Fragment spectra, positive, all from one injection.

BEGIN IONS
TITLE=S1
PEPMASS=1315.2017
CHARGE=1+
109.040 5
133.054 2
146.958 12
161.028 16
163.033 2
188.950 2
232.806 2
247.303 4
273.309 9
313.337 4
369.300 100 C22H41O4+
453.153 4
594.863 2
669.905 5
780.331 3
808.465 4
1228.476 3
END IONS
Likely the lipid CE 18:2 (C45H76O2, [2M+NH4]+). Another ion of the same compound would help confirm this. Retention time: 42.3 min.

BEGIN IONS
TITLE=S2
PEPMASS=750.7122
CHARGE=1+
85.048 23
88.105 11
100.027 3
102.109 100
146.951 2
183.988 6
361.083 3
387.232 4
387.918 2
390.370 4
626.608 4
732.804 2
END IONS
Tentative composition C51H92NO2+. Some main peaks are unassigned, so the spectrum may be mixed. Retention time: 42.3 min.

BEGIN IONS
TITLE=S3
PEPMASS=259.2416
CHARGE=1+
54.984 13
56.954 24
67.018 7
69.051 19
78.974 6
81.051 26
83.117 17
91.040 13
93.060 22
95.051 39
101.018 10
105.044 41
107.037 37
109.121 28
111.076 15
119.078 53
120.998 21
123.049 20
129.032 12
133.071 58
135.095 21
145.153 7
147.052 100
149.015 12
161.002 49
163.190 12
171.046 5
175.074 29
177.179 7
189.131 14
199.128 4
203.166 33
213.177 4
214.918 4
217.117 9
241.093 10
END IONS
Tentative composition C19H31+. This scan alone may not settle the call. Some main peaks are unassigned, so the spectrum may be mixed. Retention time: 42.3 min.

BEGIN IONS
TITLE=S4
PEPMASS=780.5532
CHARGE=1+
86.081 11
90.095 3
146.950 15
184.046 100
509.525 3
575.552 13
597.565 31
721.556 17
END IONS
Tentative composition C44H79NO8P+. Retention time: 42.3 min.

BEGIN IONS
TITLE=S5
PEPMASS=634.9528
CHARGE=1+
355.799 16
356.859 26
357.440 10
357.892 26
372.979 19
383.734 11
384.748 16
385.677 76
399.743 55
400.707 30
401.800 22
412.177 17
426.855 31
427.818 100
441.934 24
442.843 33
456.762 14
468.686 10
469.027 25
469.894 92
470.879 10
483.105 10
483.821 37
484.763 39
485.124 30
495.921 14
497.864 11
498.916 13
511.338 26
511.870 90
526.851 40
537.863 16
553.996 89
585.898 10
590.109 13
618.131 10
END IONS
Reads as inorganic or metal-containing ion. Retention time: 42.3 min.

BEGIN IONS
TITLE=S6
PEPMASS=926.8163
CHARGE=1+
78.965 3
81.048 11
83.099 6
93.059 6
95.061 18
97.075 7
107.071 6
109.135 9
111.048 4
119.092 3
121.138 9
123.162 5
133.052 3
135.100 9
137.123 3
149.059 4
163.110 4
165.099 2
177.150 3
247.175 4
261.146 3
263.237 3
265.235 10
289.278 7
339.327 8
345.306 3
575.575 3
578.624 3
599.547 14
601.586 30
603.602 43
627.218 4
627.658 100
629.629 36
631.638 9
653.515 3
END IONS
Tentative composition C59H108NO6+. Retention time: 42.4 min.

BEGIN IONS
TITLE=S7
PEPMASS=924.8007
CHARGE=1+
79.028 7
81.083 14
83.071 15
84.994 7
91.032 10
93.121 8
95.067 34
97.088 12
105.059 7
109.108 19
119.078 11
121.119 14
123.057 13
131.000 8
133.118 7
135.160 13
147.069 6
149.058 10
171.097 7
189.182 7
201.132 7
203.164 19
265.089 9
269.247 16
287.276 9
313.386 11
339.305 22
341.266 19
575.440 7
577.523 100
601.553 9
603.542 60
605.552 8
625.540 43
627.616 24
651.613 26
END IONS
The ion is C59H106NO6+. Retention time: 42.4 min.

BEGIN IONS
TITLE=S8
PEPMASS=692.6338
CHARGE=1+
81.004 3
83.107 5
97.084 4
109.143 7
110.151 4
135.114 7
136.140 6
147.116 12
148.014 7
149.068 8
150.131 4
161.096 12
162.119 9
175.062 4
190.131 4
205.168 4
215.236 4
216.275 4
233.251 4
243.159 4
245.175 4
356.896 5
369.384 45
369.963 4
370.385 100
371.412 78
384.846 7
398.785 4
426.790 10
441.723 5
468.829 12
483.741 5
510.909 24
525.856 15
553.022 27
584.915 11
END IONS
Tentative composition C47H82NO2+. Some main peaks are unassigned, so the spectrum may be mixed. Retention time: 42.4 min.

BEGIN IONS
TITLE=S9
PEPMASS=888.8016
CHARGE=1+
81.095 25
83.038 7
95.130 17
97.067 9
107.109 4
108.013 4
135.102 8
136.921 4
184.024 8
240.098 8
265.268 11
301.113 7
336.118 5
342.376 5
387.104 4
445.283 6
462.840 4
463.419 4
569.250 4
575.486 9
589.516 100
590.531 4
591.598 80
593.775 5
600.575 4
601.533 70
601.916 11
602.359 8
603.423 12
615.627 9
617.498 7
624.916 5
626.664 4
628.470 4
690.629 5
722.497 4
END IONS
Ion C56H106NO6+, likely [M+NH4]+ of C56H102O6; structure open. Retention time: 42.4 min.

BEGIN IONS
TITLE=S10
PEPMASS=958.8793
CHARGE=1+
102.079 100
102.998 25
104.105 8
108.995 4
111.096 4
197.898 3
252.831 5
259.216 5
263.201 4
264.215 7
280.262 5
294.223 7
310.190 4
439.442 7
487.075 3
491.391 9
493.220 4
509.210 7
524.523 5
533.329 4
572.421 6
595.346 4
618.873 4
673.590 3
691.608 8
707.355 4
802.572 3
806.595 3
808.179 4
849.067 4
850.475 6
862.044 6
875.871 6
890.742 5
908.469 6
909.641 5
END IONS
Tentative composition C61H116NO6+. Some main peaks are unassigned, so the spectrum may be mixed. Retention time: 42.4 min.

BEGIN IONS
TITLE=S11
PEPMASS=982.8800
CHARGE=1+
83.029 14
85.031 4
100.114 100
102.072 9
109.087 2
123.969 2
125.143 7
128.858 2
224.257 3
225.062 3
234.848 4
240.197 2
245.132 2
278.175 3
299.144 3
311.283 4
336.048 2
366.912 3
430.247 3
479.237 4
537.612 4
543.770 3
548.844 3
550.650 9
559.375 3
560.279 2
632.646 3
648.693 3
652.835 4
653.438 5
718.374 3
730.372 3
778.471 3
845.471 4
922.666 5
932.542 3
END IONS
Tentative composition C63H116NO6+. Some main peaks are unassigned, so the spectrum may be mixed. Retention time: 42.4 min.

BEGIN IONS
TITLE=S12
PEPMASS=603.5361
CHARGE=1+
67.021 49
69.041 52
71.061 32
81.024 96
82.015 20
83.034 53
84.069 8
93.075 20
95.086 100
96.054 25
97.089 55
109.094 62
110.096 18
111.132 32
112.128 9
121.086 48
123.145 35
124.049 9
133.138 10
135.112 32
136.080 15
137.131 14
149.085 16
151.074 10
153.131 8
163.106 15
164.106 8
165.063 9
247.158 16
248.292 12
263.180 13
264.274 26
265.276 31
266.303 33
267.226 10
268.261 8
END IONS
Tentative composition C39H71O4+. This scan alone may not settle the call. Some main peaks are unassigned, so the spectrum may be mixed. Retention time: 42.4 min.

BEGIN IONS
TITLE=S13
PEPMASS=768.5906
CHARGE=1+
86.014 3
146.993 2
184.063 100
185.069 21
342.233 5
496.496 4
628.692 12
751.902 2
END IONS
Tentative composition C42H84NNaO7P+. Another ion of the same compound would help confirm this. Retention time: 42.4 min.

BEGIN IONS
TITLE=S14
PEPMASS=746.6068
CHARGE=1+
73.949 4
86.077 3
125.016 2
184.087 100 C13H12O+•
185.134 3
286.315 11
605.588 6
END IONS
Tentative composition C42H85NO7P+. Retention time: 42.4 min.

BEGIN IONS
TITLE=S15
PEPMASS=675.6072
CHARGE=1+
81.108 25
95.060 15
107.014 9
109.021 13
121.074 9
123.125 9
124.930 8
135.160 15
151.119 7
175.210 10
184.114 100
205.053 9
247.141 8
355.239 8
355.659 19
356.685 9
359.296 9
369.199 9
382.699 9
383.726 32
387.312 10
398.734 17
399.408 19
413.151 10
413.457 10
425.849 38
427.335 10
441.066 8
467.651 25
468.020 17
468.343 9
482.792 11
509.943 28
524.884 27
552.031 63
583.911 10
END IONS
Tentative composition C47H79O2+. Another ion of the same compound would help confirm this. Some main peaks are unassigned, so the spectrum may be mixed. Retention time: 42.4 min.

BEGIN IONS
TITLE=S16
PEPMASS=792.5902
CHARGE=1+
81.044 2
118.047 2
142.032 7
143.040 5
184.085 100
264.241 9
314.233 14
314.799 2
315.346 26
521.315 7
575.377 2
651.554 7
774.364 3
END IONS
Likely the lipid PC 38:4 (C46H84NO8P, [M+H-H2O]+). Retention time: 42.4 min.

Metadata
Source: Homo sapiens
Instrument: Orbitrap Eclipse
Sample: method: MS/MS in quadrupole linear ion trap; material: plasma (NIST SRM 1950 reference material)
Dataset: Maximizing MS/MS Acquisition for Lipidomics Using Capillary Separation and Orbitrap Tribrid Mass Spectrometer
Keywords: lipidomics, nanoLC, tribrid instrument
